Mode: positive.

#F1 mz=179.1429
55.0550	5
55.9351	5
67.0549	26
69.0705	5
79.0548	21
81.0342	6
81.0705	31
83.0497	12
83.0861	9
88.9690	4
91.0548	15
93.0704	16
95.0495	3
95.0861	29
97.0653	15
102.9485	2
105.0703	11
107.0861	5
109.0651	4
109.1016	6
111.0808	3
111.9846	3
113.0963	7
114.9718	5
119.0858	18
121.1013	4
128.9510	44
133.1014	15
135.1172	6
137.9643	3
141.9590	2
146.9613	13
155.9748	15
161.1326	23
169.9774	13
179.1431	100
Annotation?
Composition C12H19O+; not identified further. RT = 870 s.
Peak assignments: 55.0550 C4H7+ | 67.0549 C5H7+ | 69.0705 C5H9+ | 79.0548 C6H7+ | 81.0342 C5H5O+ | 81.0705 C6H9+ | 83.0497 C5H7O+ | 83.0861 C6H11+ | 91.0548 C7H7+ | 93.0704 C7H9+ | 95.0495 C6H7O+ | 95.0861 C7H11+ | 97.0653 C6H9O+ | 105.0703 C8H9+ | 107.0861 C8H11+ | 109.0651 C7H9O+ | 109.1016 C8H13+ | 111.0808 C7H11O+ | 113.0963 C7H13O+ | 119.0858 C9H11+ | 121.1013 C9H13+ | 133.1014 C10H13+ | 135.1172 C10H15+ | 161.1326 C12H17+ | 179.1431 C12H19O+ (precursor)

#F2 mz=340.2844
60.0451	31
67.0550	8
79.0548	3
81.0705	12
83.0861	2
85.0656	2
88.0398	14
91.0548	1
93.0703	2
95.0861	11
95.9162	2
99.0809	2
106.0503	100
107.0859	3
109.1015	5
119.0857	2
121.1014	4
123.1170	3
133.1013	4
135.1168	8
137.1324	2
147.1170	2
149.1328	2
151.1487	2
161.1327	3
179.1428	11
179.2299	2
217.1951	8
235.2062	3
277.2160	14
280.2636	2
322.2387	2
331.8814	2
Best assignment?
Ion C20H38NO3+, likely [M+H]+ of C20H37NO3; structure open. RT = 871 s.
Peak assignments: 60.0451 C2H6NO+ | 67.0550 C5H7+ | 81.0705 C6H9+ | 88.0398 C3H6NO2+ | 95.0861 C7H11+ | 106.0503 C3H8NO3+ | 109.1015 C8H13+ | 121.1014 C9H13+ | 135.1168 C10H15+ | 179.1428 C12H19O+

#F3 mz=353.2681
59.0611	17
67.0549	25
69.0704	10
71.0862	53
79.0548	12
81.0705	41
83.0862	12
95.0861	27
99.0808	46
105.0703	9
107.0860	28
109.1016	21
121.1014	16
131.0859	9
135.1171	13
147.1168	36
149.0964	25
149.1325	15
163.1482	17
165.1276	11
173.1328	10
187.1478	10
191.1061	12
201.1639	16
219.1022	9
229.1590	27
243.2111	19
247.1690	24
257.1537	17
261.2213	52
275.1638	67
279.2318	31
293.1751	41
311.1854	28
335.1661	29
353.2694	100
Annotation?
Composition C21H37O4+; not identified further. RT = 872 s.
Peak assignments: 67.0549 C5H7+ | 69.0704 C5H9+ | 71.0862 C5H11+ | 79.0548 C6H7+ | 81.0705 C6H9+ | 83.0862 C6H11+ | 95.0861 C7H11+ | 99.0808 C6H11O+ | 105.0703 C8H9+ | 107.0860 C8H11+ | 109.1016 C8H13+ | 121.1014 C9H13+ | 131.0859 C10H11+ | 135.1171 C10H15+ | 147.1168 C11H15+ | 149.0964 C10H13O+ | 149.1325 C11H17+ | 163.1482 C12H19+ | 165.1276 C11H17O+ | 173.1328 C13H17+ | 187.1478 C14H19+ | 243.2111 C18H27+ | 261.2213 C18H29O+ | 279.2318 C18H31O2+ | 353.2694 C21H37O4+ (precursor)

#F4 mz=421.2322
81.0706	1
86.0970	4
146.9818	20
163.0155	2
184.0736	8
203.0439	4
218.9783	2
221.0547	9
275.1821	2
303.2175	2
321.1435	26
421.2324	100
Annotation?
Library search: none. No formula scored well. Small ions: 86.0970 C5H12N+, 81.0706 C6H9+. RT = 874 s

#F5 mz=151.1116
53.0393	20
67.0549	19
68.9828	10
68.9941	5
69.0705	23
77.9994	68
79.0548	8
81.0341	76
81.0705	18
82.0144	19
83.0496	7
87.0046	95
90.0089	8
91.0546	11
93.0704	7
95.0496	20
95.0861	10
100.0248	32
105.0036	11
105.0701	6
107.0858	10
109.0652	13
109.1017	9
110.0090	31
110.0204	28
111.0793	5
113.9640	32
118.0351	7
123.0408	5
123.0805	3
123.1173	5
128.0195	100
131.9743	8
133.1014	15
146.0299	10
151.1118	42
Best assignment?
Composition C10H15O+; not identified further. May be an in-source fragment. Much of the strong signal is not assigned to this ion. RT = 880 s

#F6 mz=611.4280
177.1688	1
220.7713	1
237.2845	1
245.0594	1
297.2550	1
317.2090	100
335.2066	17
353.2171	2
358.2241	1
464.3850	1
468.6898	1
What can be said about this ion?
Tentatively the lipid FA 18:3;O (C18H30O3, [2M+Na]+). Another ion of the same compound would help confirm this. RT = 883 s.
Peak assignments: 317.2090 C18H30NaO3+

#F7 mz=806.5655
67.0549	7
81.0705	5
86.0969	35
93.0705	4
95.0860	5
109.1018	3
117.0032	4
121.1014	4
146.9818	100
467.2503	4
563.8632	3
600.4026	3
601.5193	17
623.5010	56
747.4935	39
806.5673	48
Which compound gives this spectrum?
Ion C44H82NNaO8P+, likely [M+Na]+ of C44H82NO8P; structure open. RT = 893 s.
Peak assignments: 67.0549 C5H7+ | 81.0705 C6H9+ | 86.0969 C5H12N+ | 95.0860 C7H11+ | 146.9818 C2H5NaO4P+ | 747.4935 C41H73NaO8P+ | 806.5673 C44H82NNaO8P+ (precursor)

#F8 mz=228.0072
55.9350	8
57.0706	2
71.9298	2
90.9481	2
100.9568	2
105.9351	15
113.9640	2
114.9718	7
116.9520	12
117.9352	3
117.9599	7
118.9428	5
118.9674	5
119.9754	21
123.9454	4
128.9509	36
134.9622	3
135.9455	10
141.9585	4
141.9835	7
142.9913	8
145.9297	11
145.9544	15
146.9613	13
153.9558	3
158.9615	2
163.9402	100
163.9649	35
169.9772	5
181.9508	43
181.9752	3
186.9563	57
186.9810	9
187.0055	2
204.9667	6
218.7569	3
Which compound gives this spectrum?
Likely inorganic or metal-containing ion. RT = 893 s

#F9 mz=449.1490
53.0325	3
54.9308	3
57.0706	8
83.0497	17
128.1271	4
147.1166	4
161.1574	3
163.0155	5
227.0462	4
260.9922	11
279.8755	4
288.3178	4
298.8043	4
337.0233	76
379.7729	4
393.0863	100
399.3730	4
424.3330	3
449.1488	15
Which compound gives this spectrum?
Ion formula probably C19H31O8P2+. RT = 895 s.
Peak assignments: 57.0706 C4H9+ | 83.0497 C5H7O+ | 147.1166 C11H15+ | 163.0155 C5H8O4P+ | 260.9922 C5H11O8P2+ | 393.0863 C15H23O8P2+ | 449.1488 C19H31O8P2+ (precursor)
Structure candidates for C19H30O8P2 [M+H]+, most likely first: CC(C)(C)c1ccc(OP2(=O)OCC3(COP(=O)(O)OC3)CO2)c(C(C)(C)C)c1, p=0.51 | none of these, p=0.49

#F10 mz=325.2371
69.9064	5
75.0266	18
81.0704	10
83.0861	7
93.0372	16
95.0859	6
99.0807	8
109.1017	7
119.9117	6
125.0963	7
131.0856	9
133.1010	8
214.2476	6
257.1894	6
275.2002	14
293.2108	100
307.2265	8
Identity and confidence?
Composition C19H33O4+; not identified further. RT = 896 s

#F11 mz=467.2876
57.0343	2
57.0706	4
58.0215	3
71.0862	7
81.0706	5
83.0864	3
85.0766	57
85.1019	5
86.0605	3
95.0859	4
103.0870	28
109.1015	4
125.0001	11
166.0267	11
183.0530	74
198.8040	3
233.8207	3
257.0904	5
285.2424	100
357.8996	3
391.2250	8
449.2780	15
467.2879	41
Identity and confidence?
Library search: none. Tentative formulas, best first: C26H40N2NaO4+ 0.27. Precursor loses H2O to 449.2780. Small ions: 103.0870 C4H11N2O+, 85.1019 C6H13+, 85.0766 C4H9N2+, 71.0862 C5H11+. RT = 898 s

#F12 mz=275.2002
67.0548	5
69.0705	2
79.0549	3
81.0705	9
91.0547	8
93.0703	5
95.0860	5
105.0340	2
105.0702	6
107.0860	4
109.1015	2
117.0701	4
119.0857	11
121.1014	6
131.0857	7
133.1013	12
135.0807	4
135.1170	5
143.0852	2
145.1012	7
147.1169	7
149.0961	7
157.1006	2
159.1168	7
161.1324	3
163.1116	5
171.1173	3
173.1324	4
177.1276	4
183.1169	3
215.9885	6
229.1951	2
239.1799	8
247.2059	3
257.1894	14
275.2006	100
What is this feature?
Composition C18H27O2+; not identified further. RT = 898 s.
Peak assignments: 67.0548 C5H7+ | 69.0705 C5H9+ | 79.0549 C6H7+ | 81.0705 C6H9+ | 91.0547 C7H7+ | 93.0703 C7H9+ | 95.0860 C7H11+ | 105.0340 C7H5O+ | 105.0702 C8H9+ | 107.0860 C8H11+ | 109.1015 C8H13+ | 117.0701 C9H9+ | 119.0857 C9H11+ | 121.1014 C9H13+ | 131.0857 C10H11+ | 133.1013 C10H13+ | 135.0807 C9H11O+ | 135.1170 C10H15+ | 143.0852 C11H11+ | 145.1012 C11H13+ | 147.1169 C11H15+ | 149.0961 C10H13O+ | 159.1168 C12H15+ | 161.1324 C12H17+ | 163.1116 C11H15O+ | 171.1173 C13H15+ | 173.1324 C13H17+ | 177.1276 C12H17O+ | 229.1951 C17H25+ | 239.1799 C18H23+ | 247.2059 C17H27O+ | 275.2006 C18H27O2+ (precursor)

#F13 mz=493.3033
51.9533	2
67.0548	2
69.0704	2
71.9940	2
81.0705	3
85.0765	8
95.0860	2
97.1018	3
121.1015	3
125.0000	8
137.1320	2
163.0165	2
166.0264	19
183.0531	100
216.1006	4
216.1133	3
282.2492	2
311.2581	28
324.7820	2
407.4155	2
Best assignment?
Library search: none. Tentative formulas, best first: C23H46N2O7P+ 0.32; C28H42N2NaO4+ 0.10. Small ions: 85.0765 C4H9N2+. RT = 901 s

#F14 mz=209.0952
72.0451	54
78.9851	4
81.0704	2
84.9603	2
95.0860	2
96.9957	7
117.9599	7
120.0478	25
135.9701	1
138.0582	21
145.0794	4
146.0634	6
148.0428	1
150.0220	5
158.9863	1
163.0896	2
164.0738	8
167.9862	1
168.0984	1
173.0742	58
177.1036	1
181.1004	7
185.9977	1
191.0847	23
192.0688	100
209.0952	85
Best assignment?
Ion formula probably C7H17N2O3S+. This spectrum alone may not be enough to confirm it. RT = 903 s.
Peak assignments: 72.0451 C3H6NO+ | 78.9851 CH3O2S+ | 96.9957 CH5O3S+ | 120.0478 C4H10NOS+ | 138.0582 C4H12NO2S+ | 146.0634 C6H12NOS+ | 150.0220 C4H8NO3S+ | 164.0738 C6H14NO2S+ | 173.0742 C7H13N2OS+ | 181.1004 C6H17N2O2S+ | 191.0847 C7H15N2O2S+ | 192.0688 C7H14NO3S+ | 209.0952 C7H17N2O3S+ (precursor)

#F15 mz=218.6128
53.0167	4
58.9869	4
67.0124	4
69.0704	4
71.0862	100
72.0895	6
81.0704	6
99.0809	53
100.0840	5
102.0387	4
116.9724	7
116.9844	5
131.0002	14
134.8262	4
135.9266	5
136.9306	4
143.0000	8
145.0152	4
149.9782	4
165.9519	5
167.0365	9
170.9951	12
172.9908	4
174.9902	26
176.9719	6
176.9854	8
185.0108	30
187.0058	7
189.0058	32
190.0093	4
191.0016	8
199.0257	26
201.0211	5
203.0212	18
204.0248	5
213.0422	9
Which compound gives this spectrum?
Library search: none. No formula scored well. RT = 904 s

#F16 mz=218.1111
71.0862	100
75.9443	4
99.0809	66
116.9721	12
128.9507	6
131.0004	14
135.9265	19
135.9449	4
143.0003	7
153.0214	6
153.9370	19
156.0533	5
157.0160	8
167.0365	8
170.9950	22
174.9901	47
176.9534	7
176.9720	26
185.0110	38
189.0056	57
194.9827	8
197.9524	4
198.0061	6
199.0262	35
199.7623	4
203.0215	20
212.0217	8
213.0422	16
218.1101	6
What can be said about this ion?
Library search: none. No formula scored well. RT = 904 s

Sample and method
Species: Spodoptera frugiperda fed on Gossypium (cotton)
Instrument: Q Exactive
Preparation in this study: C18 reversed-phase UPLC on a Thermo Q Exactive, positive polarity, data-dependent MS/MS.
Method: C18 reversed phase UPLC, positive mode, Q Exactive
Material: larval faeces
Title: Massive Cotton pos gutcontent faeces
Accession: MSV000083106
